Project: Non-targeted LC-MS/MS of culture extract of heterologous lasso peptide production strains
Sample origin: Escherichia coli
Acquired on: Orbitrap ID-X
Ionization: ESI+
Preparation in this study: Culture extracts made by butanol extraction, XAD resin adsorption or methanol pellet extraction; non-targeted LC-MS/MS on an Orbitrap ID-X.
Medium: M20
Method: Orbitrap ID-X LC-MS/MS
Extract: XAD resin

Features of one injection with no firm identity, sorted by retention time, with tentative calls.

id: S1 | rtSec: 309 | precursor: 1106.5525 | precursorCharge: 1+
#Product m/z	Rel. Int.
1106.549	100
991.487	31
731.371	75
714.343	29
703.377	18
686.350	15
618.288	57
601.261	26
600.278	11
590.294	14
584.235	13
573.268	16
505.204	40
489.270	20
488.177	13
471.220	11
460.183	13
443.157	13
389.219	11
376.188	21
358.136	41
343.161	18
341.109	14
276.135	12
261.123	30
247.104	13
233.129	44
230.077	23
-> Ion C53H76N11O15+, likely [M+H]+ of C53H75N11O15; structure open. Confidence 0.83.
Peaks: 1106.549 C53H76N11O15+ precursor | 991.487 C48H67N10O13+ | 276.135 C14H18N3O3+ | 261.123 C14H17N2O3+ | 247.104 C8H15N4O5+ | 233.129 C13H17N2O2+ | 230.077 C8H12N3O5+

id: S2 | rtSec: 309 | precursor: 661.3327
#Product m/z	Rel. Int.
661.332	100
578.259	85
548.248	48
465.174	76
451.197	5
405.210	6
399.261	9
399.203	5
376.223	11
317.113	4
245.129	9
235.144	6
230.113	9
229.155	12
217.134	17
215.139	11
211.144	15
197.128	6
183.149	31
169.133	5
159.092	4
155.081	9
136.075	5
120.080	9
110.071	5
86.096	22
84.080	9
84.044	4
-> Ion formula probably C33H46N6NaO7+. Confidence 0.61.
Peaks: 661.332 C33H46N6NaO7+ precursor | 578.259 C28H37N5NaO7+ (C5H9N lost) | 548.248 C27H35N5NaO6+ | 465.174 C22H26N4NaO6+ | 451.197 C24H27N4O5+ | 399.203 C21H27N4O4+ | 376.223 C20H30N3O4+ | 245.129 C14H17N2O2+ | 235.144 C13H19N2O2+ | 230.113 C9H16N3O4+ | 229.155 C11H21N2O3+ | 217.134 C13H17N2O+ | 215.139 C10H19N2O3+ | 211.144 C11H19N2O2+ | 197.128 C10H17N2O2+ | 183.149 C10H19N2O+ | 169.133 C9H17N2O+ | 159.092 C10H11N2+ | 155.081 C7H11N2O2+ | 136.075 C8H10NO+ | 120.080 C8H10N+ | 110.071 C5H8N3+ | 86.096 C5H12N+ | 84.080 C5H10N+ | 84.044 C4H6NO+

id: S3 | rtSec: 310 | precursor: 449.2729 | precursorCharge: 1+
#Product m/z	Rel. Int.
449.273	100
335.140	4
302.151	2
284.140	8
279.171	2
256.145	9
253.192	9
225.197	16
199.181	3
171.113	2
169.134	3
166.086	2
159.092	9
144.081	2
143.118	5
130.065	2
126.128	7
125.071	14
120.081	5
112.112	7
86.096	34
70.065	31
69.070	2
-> By mass alone: 171.113 C8H15N2O2+, 169.134 C9H17N2O+, 159.092 C10H11N2+, 144.081 C10H10N+, 143.118 C7H15N2O+, 130.065 C9H8N+, 126.128 C8H16N+, 125.071 C6H9N2O+, 120.081 C8H10N+, 112.112 C7H14N+, 86.096 C5H12N+, 70.065 C4H8N+. Candidate ion formulas, none certain: C18H37N6O7+, score 0.38.

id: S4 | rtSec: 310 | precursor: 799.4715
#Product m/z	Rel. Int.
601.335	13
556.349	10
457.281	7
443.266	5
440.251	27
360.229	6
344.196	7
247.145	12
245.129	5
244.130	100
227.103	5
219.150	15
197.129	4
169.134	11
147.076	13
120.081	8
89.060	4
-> Ion C40H63N8O9+, likely [M+H]+ of C40H62N8O9; structure open. A better scan would help confirm this. Confidence 0.78.
Peaks: 601.335 C30H45N6O7+ | 440.251 C20H34N5O6+ | 360.229 C20H30N3O3+ | 247.145 C14H19N2O2+ | 245.129 C14H17N2O2+ | 244.130 C10H18N3O4+ | 219.150 C13H19N2O+ | 197.129 C10H17N2O2+ | 169.134 C9H17N2O+ | 147.076 C5H11N2O3+ | 120.081 C8H10N+

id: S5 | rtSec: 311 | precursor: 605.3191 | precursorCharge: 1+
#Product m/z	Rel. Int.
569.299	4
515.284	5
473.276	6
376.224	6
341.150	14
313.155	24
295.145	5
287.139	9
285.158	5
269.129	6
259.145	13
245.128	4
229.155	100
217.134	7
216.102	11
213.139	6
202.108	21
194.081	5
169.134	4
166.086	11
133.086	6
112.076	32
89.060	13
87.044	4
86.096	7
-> By mass alone: 112.076 C6H10NO+, 89.060 C4H9O2+, 86.096 C5H12N+. Candidate ion formulas, none certain: C30H45N4O9+, score 0.44.

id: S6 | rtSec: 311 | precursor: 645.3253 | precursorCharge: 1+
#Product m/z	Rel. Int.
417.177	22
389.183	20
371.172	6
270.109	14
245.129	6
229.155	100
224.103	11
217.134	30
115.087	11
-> By mass alone: 115.087 C5H11N2O+. Candidate ion formulas, none certain: C31H45N6O9+, score 0.17.

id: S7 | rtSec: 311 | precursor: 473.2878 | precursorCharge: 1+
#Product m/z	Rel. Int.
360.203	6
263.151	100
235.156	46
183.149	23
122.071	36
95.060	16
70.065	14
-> By mass alone: 122.071 C6H8N3+, 95.060 C5H7N2+, 70.065 C4H8N+. Candidate ion formulas, none certain: C24H37N6O4+, score 0.23.

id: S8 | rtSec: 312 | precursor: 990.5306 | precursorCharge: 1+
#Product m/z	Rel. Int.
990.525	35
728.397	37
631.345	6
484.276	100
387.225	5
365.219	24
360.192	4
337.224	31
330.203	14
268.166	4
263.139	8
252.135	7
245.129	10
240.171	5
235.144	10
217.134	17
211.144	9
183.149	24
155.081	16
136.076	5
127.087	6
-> Ion C50H72N9O12+, likely [M+H]+ of C50H71N9O12; structure open. Confidence 0.81.
Peaks: 990.525 C50H72N9O12+ precursor | 337.224 C17H29N4O3+ | 268.166 C13H22N3O3+ | 263.139 C14H19N2O3+ | 252.135 C12H18N3O3+ | 245.129 C14H17N2O2+ | 240.171 C12H22N3O2+ | 235.144 C13H19N2O2+ | 217.134 C13H17N2O+ | 211.144 C11H19N2O2+ | 183.149 C10H19N2O+ | 155.081 C7H11N2O2+ | 136.076 C8H10NO+ | 127.087 C6H11N2O+

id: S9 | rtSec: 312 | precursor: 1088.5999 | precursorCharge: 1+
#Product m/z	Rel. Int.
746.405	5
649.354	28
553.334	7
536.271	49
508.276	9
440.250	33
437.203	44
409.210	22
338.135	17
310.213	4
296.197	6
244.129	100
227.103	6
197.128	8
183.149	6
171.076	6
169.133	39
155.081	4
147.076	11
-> By mass alone: 171.076 C7H11N2O3+, 169.133 C9H17N2O+, 147.076 C5H11N2O3+.

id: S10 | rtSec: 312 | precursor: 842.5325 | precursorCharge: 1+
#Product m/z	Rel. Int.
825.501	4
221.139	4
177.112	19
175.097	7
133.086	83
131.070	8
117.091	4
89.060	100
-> Ion formula probably C37H80NO19+. Confidence 0.54.
Peaks: 221.139 C10H21O5+ | 177.112 C8H17O4+ | 175.097 C8H15O4+ | 131.070 C6H11O3+ | 117.091 C6H13O2+ | 89.060 C4H9O2+

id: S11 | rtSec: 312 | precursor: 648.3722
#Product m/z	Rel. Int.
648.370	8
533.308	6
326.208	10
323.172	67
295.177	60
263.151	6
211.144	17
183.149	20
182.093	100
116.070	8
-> Ion formula probably C31H50N7O8+. A better scan would help confirm this. Confidence 0.68.
Peaks: 648.370 C31H50N7O8+ precursor | 533.308 C26H41N6O6+ | 323.172 C15H23N4O4+ | 295.177 C14H23N4O3+ | 263.151 C13H19N4O2+ | 211.144 C11H19N2O2+ | 183.149 C10H19N2O+ | 182.093 C8H12N3O2+ | 116.070 C5H10NO2+

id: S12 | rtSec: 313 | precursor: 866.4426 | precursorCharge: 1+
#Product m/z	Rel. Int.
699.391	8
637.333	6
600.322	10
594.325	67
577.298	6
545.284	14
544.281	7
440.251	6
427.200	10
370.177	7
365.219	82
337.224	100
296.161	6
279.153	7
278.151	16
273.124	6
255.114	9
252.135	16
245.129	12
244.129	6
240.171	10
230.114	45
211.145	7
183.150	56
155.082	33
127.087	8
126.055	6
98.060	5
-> By mass alone: 155.082 C7H11N2O2+, 127.087 C6H11N2O+, 126.055 C6H8NO2+, 98.060 C5H8NO+.

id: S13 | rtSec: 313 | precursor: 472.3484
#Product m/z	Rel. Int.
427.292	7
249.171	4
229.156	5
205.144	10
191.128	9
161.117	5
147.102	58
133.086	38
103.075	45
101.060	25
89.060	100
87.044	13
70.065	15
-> Ion formula probably C22H50NO9+. The call may need more than this one scan. Confidence 0.59.
Peaks: 249.171 C12H25O5+ | 205.144 C10H21O4+ | 191.128 C9H19O4+ | 161.117 C8H17O3+ | 147.102 C7H15O3+ | 103.075 C5H11O2+ | 101.060 C5H9O2+ | 89.060 C4H9O2+ | 87.044 C4H7O2+
Ranked candidates for C22H46O9 [M+NH4]+: CCCCCCOCCOCCOCCOCCOCCOCCOCCOCCO, p=10% | CCC(C)CCOCCOCCOCCOCCOCCOCCOCCOCCO, p=4% | not listed, p=86%

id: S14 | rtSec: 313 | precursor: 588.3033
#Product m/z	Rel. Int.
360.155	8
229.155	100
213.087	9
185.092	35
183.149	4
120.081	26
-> Ion formula probably C27H43N5NaO8+. Another ion of the same compound would help confirm this. Confidence 0.62.
Peaks: 360.155 C18H22N3O5+ | 229.155 C11H21N2O3+ | 213.087 C9H13N2O4+ | 185.092 C8H13N2O3+ | 183.149 C10H19N2O+ | 120.081 C8H10N+

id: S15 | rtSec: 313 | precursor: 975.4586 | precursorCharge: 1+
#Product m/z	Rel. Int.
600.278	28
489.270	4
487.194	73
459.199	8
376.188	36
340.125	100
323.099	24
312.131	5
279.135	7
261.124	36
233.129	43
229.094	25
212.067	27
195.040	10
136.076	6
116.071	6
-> Ion formula probably C47H63N10O13+. Confidence 0.60.
Peaks: 261.124 C14H17N2O3+ | 233.129 C13H17N2O2+ | 212.067 C8H10N3O4+ | 195.040 C8H7N2O4+ | 136.076 C8H10NO+ | 116.071 C5H10NO2+
